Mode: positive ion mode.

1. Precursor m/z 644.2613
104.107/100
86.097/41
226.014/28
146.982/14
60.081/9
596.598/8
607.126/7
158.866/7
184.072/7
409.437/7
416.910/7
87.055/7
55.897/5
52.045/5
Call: Small ions: 104.107 C5H14NO+, 87.055 C3H7N2O+, 86.097 C5H12N+, 60.081 C3H10N+. Possible markers: 104.107 (choline). Ranked ion formulas (unconfirmed): C23H42N5O16+ (58% of fragment height). Eluted at 6.4 min.

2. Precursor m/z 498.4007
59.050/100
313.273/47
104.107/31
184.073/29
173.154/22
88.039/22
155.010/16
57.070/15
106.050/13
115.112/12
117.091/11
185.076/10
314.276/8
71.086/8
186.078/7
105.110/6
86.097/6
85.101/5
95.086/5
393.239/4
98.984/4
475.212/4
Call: Ion formula C25H56NO8+; adduct and structure open. Likely class: Organooxygen compounds. A better scan would help confirm this. Eluted at 6.3 min.
Peak formulas, by exact mass: m/z 57.070 C4H9+; m/z 59.050 C3H7O+; m/z 71.086 C5H11+; m/z 85.101 C6H13+; m/z 95.086 C7H11+; m/z 115.112 C7H15O+; m/z 117.091 C6H13O2+; m/z 173.154 C10H21O2+; m/z 184.073 C9H12O4+•

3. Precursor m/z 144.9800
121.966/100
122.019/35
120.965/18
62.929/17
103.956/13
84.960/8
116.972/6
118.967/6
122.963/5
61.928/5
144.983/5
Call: Likely inorganic or metal-containing ion. Eluted at 6.4 min.

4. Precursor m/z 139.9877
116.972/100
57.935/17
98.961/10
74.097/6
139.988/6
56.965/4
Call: Likely inorganic or metal-containing ion. A better scan would help confirm this. Eluted at 6.6 min.

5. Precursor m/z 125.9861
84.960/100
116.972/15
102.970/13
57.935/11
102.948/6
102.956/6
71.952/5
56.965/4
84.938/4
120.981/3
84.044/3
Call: Likely inorganic or metal-containing ion. Eluted at 6.4 min.

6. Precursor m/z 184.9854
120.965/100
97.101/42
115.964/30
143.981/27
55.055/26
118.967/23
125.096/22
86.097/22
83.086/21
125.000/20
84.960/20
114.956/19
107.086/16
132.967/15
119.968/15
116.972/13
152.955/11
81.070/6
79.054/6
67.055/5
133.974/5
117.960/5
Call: Likely inorganic or metal-containing ion. A better scan would help confirm this. Eluted at 6.6 min.

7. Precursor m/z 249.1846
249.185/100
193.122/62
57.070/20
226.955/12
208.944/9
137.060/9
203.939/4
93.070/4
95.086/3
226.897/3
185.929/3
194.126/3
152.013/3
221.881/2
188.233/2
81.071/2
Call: Likely 3',5'-Bis(tert-butyl)-4'-hydroxyacetophenone, CC(=O)c1cc(C(C)(C)C)c(O)c(C(C)(C)C)c1 (C16H24O2, [M+H]+). Eluted at 6.3 min.
Structure candidates for C16H24O2 [M+H]+, most likely first: 3',5'-Bis(tert-butyl)-4'-hydroxyacetophenone, CC(=O)c1cc(C(C)(C)C)c(O)c(C(C)(C)C)c1 0.70; none of these 0.30
Peak formulas, by exact mass: m/z 57.070 C4H9+; m/z 93.070 C7H9+; m/z 95.086 C7H11+; m/z 137.060 C8H9O2+; m/z 193.122 C12H17O2+ loss of C4H8; m/z 249.185 precursor

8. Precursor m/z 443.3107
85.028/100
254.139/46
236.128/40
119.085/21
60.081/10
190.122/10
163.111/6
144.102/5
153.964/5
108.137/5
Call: Tentative composition C23H43N2O6+. Another ion of the same compound would help confirm this. Eluted at 6.5 min.
Peak formulas, by exact mass: m/z 60.081 C3H10N+; m/z 85.028 C4H5O2+; m/z 119.085 C9H11+; m/z 144.102 C7H14NO2+; m/z 163.111 C11H15O+; m/z 190.122 C12H16NO+; m/z 236.128 C13H18NO3+; m/z 254.139 C13H20NO4+

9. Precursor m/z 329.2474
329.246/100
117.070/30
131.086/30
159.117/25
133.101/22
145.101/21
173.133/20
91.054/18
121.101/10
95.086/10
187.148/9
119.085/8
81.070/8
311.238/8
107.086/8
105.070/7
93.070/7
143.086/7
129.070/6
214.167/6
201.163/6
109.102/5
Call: Probably FA 22:5;O, C22H34O3, as [M+H-H2O]+. Eluted at 6.4 min.
Peak formulas, by exact mass: m/z 81.070 C6H9+; m/z 91.054 C7H7+; m/z 93.070 C7H9+; m/z 95.086 C7H11+; m/z 105.070 C8H9+; m/z 107.086 C8H11+; m/z 109.102 C8H13+; m/z 117.070 C9H9+; m/z 119.085 C9H11+; m/z 121.101 C9H13+; m/z 129.070 C10H9+; m/z 131.086 C10H11+; m/z 133.101 C10H13+; m/z 143.086 C11H11+; m/z 145.101 C11H13+; m/z 159.117 C12H15+; m/z 173.133 C13H17+; m/z 187.148 C14H19+; m/z 201.163 C15H21+; m/z 311.238 C22H31O+ loss of H2O; m/z 329.246 precursor

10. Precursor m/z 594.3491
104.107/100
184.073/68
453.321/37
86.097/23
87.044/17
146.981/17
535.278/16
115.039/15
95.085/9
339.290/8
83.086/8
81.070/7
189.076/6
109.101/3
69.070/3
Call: Small ions: 115.039 C5H7O3+, 104.107 C5H14NO+, 95.085 C7H11+, 87.044 C4H7O2+, 86.097 C5H12N+, 83.086 C6H11+, 81.070 C6H9+. Possible markers: 104.107 (choline). Eluted at 6.5 min.

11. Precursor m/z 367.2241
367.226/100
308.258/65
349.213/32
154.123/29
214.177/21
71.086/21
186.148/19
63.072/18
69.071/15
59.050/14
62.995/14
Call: Tentative composition C22H32NaO3+. A better scan would help confirm this. Eluted at 6.5 min.

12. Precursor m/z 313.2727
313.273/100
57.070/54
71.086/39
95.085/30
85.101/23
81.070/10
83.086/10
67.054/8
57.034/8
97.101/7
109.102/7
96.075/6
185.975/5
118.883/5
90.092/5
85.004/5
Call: Probably MG 16:0, C19H38O4, as [M+H-H2O]+. Eluted at 6.6 min.
Peak formulas, by exact mass: m/z 57.034 C3H5O+; m/z 57.070 C4H9+; m/z 67.054 C5H7+; m/z 71.086 C5H11+; m/z 81.070 C6H9+; m/z 83.086 C6H11+; m/z 85.101 C6H13+; m/z 95.085 C7H11+; m/z 97.101 C7H13+; m/z 109.102 C8H13+; m/z 313.273 precursor

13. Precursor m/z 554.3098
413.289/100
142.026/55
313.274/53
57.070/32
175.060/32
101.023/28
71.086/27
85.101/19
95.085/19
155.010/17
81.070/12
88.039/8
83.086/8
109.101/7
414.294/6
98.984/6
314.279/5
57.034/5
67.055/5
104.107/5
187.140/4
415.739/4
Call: Probably PE 20:1;O2, C25H48NO10P, as [M+H]+. Eluted at 6.4 min.
Peak formulas, by exact mass: m/z 57.034 C3H5O+; m/z 57.070 C4H9+; m/z 67.055 C5H7+; m/z 71.086 C5H11+; m/z 81.070 C6H9+; m/z 83.086 C6H11+; m/z 85.101 C6H13+; m/z 88.039 C3H6NO2+; m/z 95.085 C7H11+; m/z 98.984 H4O4P+; m/z 101.023 C4H5O3+; m/z 104.107 C5H14NO+; m/z 109.101 C8H13+; m/z 142.026 C2H9NO4P+; m/z 155.010 C3H8O5P+; m/z 175.060 C7H11O5+; m/z 313.274 C19H37O3+; m/z 413.289 C23H41O6+

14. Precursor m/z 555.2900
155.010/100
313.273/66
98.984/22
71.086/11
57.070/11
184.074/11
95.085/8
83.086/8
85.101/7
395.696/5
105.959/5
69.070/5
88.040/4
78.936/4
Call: Tentatively the lipid LPI 16:0 (C25H49O12P, [M+H-H2O]+). Eluted at 6.5 min.
Peak formulas, by exact mass: m/z 57.070 C4H9+; m/z 69.070 C5H9+; m/z 71.086 C5H11+; m/z 83.086 C6H11+; m/z 85.101 C6H13+; m/z 95.085 C7H11+; m/z 98.984 H4O4P+; m/z 155.010 C3H8O5P+; m/z 184.074 C9H12O4+•; m/z 313.273 C19H37O3+

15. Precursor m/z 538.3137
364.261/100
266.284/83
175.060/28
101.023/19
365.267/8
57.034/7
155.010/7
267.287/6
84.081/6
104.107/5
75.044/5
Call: Tentatively the lipid PE O-20:2;O2 (C25H48NO9P, [M+H]+). Eluted at 6.5 min.
Peak formulas, by exact mass: m/z 57.034 C3H5O+; m/z 75.044 C3H7O2+; m/z 84.081 C5H10N+; m/z 101.023 C4H5O3+; m/z 104.107 C5H14NO+; m/z 155.010 C3H8O5P+; m/z 175.060 C7H11O5+; m/z 266.284 C18H36N+; m/z 364.261 C18H39NO4P+

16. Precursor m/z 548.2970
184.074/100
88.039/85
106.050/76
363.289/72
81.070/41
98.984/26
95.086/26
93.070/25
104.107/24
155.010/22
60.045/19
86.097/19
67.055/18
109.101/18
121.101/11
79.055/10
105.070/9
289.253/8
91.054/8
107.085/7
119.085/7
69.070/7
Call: Tentatively the lipid LPS 20:3 (C26H46NO9P, [M+H]+). Eluted at 6.4 min.
Peak formulas, by exact mass: m/z 60.045 C2H6NO+; m/z 67.055 C5H7+; m/z 69.070 C5H9+; m/z 79.055 C6H7+; m/z 81.070 C6H9+; m/z 86.097 C5H12N+; m/z 88.039 C3H6NO2+; m/z 91.054 C7H7+; m/z 93.070 C7H9+; m/z 95.086 C7H11+; m/z 98.984 H4O4P+; m/z 104.107 C5H14NO+; m/z 105.070 C8H9+; m/z 106.050 C3H8NO3+; m/z 107.085 C8H11+; m/z 109.101 C8H13+; m/z 119.085 C9H11+; m/z 121.101 C9H13+; m/z 155.010 C3H8O5P+; m/z 184.074 C5H15NO4P+; m/z 289.253 C20H33O+; m/z 363.289 C23H39O3+

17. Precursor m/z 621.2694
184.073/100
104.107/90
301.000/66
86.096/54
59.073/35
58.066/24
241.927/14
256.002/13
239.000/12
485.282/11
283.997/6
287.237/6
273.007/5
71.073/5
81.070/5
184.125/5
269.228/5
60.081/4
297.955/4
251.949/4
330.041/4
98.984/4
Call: Small ions: 104.107 C5H14NO+, 86.096 C5H12N+, 58.066 C3H8N+. Possible markers: 104.107 (choline). Eluted at 6.4 min.

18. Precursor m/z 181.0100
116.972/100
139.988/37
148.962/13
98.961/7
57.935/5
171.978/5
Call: Likely inorganic or metal-containing ion. Eluted at 6.6 min.

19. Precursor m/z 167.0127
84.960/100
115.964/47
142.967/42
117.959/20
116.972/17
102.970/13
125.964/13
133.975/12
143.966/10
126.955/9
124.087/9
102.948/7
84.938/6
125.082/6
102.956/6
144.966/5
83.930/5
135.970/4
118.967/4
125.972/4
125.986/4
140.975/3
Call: Likely inorganic or metal-containing ion. Eluted at 6.5 min.

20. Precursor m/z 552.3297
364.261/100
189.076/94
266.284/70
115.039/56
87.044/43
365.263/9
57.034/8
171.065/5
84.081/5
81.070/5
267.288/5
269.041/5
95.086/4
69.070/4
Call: Tentative composition C26H51NO9P+. Eluted at 6.5 min.
Peak formulas, by exact mass: m/z 57.034 C3H5O+; m/z 69.070 C5H9+; m/z 81.070 C6H9+; m/z 84.081 C5H10N+; m/z 87.044 C4H7O2+; m/z 95.086 C7H11+; m/z 115.039 C5H7O3+; m/z 171.065 C8H11O4+; m/z 189.076 C8H13O5+; m/z 266.284 C18H36N+; m/z 269.041 C8H14O8P+; m/z 364.261 C18H39NO4P+

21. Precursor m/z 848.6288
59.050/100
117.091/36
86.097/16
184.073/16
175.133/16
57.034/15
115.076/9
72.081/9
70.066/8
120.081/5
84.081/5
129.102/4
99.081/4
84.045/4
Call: Likely CC(O)COC(C)COC(C)COC(C)COC(C)COC(C)COC(C)COC(C)COC(C)COC(C)COC(C)COC(C)COC(C)COC(C)CO (C42H86O15, [M+NH4]+). Likely class: Organooxygen compounds. Eluted at 6.6 min.
Structure candidates for C42H86O15 [M+NH4]+, most likely first: CC(O)COC(C)COC(C)COC(C)COC(C)COC(C)COC(C)COC(C)COC(C)COC(C)COC(C)COC(C)COC(C)COC(C)CO 0.77; none of these 0.23
Peak formulas, by exact mass: m/z 57.034 C3H5O+; m/z 59.050 C3H7O+; m/z 115.076 C6H11O2+; m/z 117.091 C6H13O2+; m/z 175.133 C9H19O3+; m/z 184.073 C9H12O4+•

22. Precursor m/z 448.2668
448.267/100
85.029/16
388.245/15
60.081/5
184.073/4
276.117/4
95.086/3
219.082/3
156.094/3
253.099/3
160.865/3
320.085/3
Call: Tentative composition C23H39NNaO6+. A better scan would help confirm this. Eluted at 6.5 min.
Peak formulas, by exact mass: m/z 60.081 C3H10N+; m/z 85.029 C4H5O2+; m/z 95.086 C7H11+; m/z 156.094 C12H12+•; m/z 184.073 C10H11NNaO+; m/z 388.245 C21H35NNaO4+ loss of C2H4O2; m/z 448.267 precursor

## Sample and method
Organism or sample type: Mus musculus
Acquired on: Q Exactive
Preparation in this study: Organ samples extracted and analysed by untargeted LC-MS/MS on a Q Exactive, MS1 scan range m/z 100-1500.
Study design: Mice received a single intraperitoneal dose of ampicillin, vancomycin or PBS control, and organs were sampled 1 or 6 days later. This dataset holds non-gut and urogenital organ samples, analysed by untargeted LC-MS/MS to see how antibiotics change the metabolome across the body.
Material: thymus
Sex: female
Project: ABX 3D Mouse Plates 22-28
